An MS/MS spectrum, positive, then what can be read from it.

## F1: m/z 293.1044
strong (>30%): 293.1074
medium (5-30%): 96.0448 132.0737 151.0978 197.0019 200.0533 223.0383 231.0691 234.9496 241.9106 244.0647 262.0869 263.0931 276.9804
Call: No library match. Ranked ion formulas (unconfirmed): C15H18ClN2O2+, score 0.22. Losses from the precursor: CH2O to 263.0931. Low-mass fragments fit 96.0448 C5H6NO+. It comes off at 117 s.

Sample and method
Organism: Homo sapiens
MS platform: maXis impact HD
Method: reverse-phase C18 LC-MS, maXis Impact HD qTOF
Material: stool (fecal swab)
Extract: 90% ethanol-water
Data set: American Gut Phase 1 - Metabolomics
